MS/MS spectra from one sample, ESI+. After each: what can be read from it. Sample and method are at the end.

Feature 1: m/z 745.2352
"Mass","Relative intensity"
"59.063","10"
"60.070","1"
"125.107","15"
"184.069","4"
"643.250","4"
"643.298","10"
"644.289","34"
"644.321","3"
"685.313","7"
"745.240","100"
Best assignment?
Fragments with one fitting formula: 125.107 C7H13N2+. Candidate ion formulas, none certain: C33H42ClN8O6S2+ (67% of fragment height). Elutes at 285 s.

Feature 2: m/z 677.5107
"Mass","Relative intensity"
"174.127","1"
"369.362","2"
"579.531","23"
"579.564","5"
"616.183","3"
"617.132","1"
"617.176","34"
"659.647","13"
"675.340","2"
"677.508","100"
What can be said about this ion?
Best ion formula, uncertain: C39H74KO6+. This ion alone may not settle the call. Elutes at 524 s.

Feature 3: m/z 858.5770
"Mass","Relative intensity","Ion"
"59.063","2",""
"184.072","1","C7H10N3O3+"
"541.488","1",""
"596.980","1",""
"665.470","2",""
"723.534","3",""
"724.544","14","C47H70N3O3+"
"776.543","1",""
"782.572","1",""
"798.460","1",""
"798.509","1","C48H68N3O7+"
"799.468","1",""
"799.525","1","C49H71N2O7+"
"800.578","12","C49H76N4O5+•"
"828.504","1",""
"858.576","100","C50H76N5O7+ precursor"
Which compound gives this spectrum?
Best ion formula, uncertain: C50H76N5O7+. This ion alone may not settle the call. Confidence 0.65. Elutes at 321 s.

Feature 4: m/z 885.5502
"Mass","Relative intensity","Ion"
"184.070","6",""
"269.222","2",""
"283.028","2",""
"339.284","6",""
"603.540","1",""
"625.516","100",""
"664.486","1",""
"701.581","3",""
"702.557","2",""
"722.446","2",""
"723.532","18","C42H76O7P+"
"724.547","3",""
"725.552","2",""
"725.582","1",""
"800.528","3",""
"803.541","2",""
"808.538","2",""
"808.581","3",""
"809.541","1",""
"809.588","38",""
"824.531","2",""
"825.452","3",""
"825.484","3",""
"825.507","4",""
"826.616","4",""
"827.601","25",""
"854.489","2",""
"868.543","1",""
"868.567","2",""
"885.561","73",""
Identity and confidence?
Best ion formula, uncertain: C47H82O13P+. This ion alone may not settle the call. Confidence 0.68. Elutes at 323 s.

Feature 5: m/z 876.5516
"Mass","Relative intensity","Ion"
"671.498","1",""
"693.487","11",""
"778.543","1",""
"817.480","11","C47H71NaO8P+"
"858.602","1",""
"876.549","100","C50H80NNaO8P+ precursor"
Identity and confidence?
Likely formula C50H80NO8P ([M+Na]+, ion C50H80NNaO8P+). Class: Glycerophospholipids. This scan alone may not settle the call. Confidence 0.85. Elutes at 348 s.

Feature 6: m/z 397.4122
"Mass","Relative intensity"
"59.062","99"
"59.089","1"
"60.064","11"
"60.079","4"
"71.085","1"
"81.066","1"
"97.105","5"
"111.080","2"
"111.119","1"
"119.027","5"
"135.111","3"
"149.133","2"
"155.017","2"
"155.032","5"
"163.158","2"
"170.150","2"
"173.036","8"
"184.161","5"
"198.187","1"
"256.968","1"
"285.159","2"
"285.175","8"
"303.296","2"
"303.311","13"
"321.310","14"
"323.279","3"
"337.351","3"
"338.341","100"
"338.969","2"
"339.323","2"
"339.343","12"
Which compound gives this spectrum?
Best ion formula, uncertain: C25H53N2O+. This scan alone may not settle the call. Elutes at 274 s.

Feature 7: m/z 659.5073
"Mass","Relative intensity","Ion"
"262.251","6","C18H32N+"
"280.263","2",""
"500.485","24","C34H62NO+"
"518.491","67","C34H64NO2+"
"598.462","6","C34H65NO5P+"
"599.453","1",""
"624.524","1",""
"641.507","9",""
"659.517","100","C36H72N2O6P+ precursor"
Identity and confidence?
Best ion formula, uncertain: C36H72N2O6P+. This scan alone may not settle the call. Confidence 0.70. Elutes at 327 s.

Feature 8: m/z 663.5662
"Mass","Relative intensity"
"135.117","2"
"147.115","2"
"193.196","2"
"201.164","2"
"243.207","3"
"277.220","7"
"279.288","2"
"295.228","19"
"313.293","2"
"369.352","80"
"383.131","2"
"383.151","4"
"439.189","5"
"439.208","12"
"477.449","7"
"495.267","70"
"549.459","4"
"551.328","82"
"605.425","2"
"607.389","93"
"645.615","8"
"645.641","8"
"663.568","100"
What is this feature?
Best ion formula, uncertain: C45H75O3+. This scan alone may not settle the call. Elutes at 514 s.

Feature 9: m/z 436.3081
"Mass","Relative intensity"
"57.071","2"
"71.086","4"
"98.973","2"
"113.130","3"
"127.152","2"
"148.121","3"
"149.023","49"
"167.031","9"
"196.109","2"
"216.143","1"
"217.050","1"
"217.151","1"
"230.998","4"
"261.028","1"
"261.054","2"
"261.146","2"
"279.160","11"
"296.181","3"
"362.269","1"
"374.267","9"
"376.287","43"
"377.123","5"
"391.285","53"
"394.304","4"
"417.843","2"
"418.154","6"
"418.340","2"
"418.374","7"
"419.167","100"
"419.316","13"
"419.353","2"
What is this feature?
Losses from the precursor: CH3NO to 391.285, C2H4O2 to 376.287. Elutes at 274 s.

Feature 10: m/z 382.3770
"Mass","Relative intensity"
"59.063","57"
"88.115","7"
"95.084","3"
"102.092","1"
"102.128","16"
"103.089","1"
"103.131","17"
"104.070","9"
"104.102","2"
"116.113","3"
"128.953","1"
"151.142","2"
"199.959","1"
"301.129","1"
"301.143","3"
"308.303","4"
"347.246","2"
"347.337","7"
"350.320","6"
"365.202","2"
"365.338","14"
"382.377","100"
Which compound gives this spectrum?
Fragments with one fitting formula: 104.070 C4H10NO2+, 102.128 C6H16N+. Elutes at 269 s.

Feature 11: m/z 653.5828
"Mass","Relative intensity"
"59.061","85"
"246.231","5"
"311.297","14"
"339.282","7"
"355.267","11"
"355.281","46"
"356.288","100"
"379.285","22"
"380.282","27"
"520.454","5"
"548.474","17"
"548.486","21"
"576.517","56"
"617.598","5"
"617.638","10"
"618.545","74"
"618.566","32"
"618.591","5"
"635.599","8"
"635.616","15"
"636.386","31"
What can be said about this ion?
Ion formula C39H77N2O5+; adduct and structure open. This ion alone may not settle the call. Elutes at 485 s.

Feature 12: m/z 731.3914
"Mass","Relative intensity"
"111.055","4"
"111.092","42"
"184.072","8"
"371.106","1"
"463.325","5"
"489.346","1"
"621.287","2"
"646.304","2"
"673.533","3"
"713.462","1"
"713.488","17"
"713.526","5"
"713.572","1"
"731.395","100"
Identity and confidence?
Fragments with one fitting formula: 111.092 C6H11N2+, 111.055 C5H7N2O+. Elutes at 285 s.

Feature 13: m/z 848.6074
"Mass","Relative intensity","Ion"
"250.253","9","C17H32N+"
"488.490","5",""
"506.493","49","C33H64NO2+"
"524.506","8","C33H66NO3+"
"665.510","53",""
"668.535","3",""
"788.529","3",""
"789.503","100",""
"830.600","60","C45H84NO12+"
Identity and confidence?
Ion formula C45H86NO13+; adduct and structure open. Class: Sphingolipids. Confidence 0.99. Elutes at 331 s.

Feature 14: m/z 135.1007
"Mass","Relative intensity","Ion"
"55.056","2",""
"73.066","100","C4H9O+"
"73.097","1",""
"89.060","30","C4H9O2+"
"98.972","2",""
"117.092","14","C6H13O2+"
"135.102","80","C6H15O3+ precursor"
Identity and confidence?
[M+H]+ of C6H14O3; a weak lead is 2-(2-Ethoxyethoxy)ethanol, CCOCCOCCO or something close to it. Class: Organooxygen compounds. Confidence 0.53. Elutes at 467 s.
Possible structures for C6H14O3 [M+H]+ (probability): 2-(2-Ethoxyethoxy)ethanol, CCOCCOCCO: 0.48; not listed: 0.52

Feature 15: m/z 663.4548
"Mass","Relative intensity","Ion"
"247.234","1",""
"264.269","3",""
"265.263","1",""
"265.279","2",""
"277.223","2",""
"278.276","2",""
"279.280","1",""
"279.292","1",""
"297.262","1",""
"367.326","1",""
"369.346","6",""
"369.362","2",""
"383.137","1",""
"439.204","5","C26H32O4P+"
"439.369","1",""
"462.360","1",""
"491.455","1",""
"495.263","23","C30H40O4P+"
"549.458","1",""
"551.328","18","C34H48O4P+"
"607.390","28","C38H56O4P+"
"615.642","1",""
"627.588","1",""
"627.632","1",""
"644.630","1",""
"645.562","3",""
"645.634","23",""
"658.604","3",""
"661.400","1",""
"663.450","100","C42H64O4P+ precursor"
Identity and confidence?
Likely Tris(2,4-di-tert-butylphenyl)phosphate, CC(C)(C)c1ccc(OP(=O)(Oc2ccc(C(C)(C)C)cc2C(C)(C)C)Oc2ccc(C(C)(C)C)cc2C(C)(C)C)c(C(C)(C)C)c1 or a close isomer (C42H63O4P, [M+H]+). Class: Organic phosphoric acids and derivatives. Confidence 0.78. Elutes at 524 s.
Possible structures for C42H63O4P [M+H]+ (probability): Tris(2,4-di-tert-butylphenyl)phosphate, CC(C)(C)c1ccc(OP(=O)(Oc2ccc(C(C)(C)C)cc2C(C)(C)C)Oc2ccc(C(C)(C)C)cc2C(C)(C)C)c(C(C)(C)C)c1: 0.41; tris(3,5-ditert-butylphenyl) phosphate, CC(C)(C)c1cc(OP(=O)(Oc2cc(C(C)(C)C)cc(C(C)(C)C)c2)Oc2cc(C(C)(C)C)cc(C(C)(C)C)c2)cc(C(C)(C)C)c1: 0.06; tris(2,5-ditert-butylphenyl) phosphate, CC(C)(C)c1ccc(C(C)(C)C)c(OP(=O)(Oc2cc(C(C)(C)C)ccc2C(C)(C)C)Oc2cc(C(C)(C)C)ccc2C(C)(C)C)c1: 0.04; tris(3,4-ditert-butylphenyl) phosphate, CC(C)(C)c1ccc(OP(=O)(Oc2ccc(C(C)(C)C)c(C(C)(C)C)c2)Oc2ccc(C(C)(C)C)c(C(C)(C)C)c2)cc1C(C)(C)C: 0.04; not listed: 0.45

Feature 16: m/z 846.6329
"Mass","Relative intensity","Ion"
"184.073","13","C5H15NO4P+"
"787.604","2","C48H84O6P+"
"788.608","13","C48H85O6P+•"
"834.597","1",""
"846.636","100","C50H89NO7P+ precursor"
What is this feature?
A weak lead: PC O-42:7, C50H88NO7P, [M+H]+. This scan alone may not settle the call. Confidence 0.70. Elutes at 431 s.

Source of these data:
Method: positive mode QTOF
Run type: pooled QC
Title: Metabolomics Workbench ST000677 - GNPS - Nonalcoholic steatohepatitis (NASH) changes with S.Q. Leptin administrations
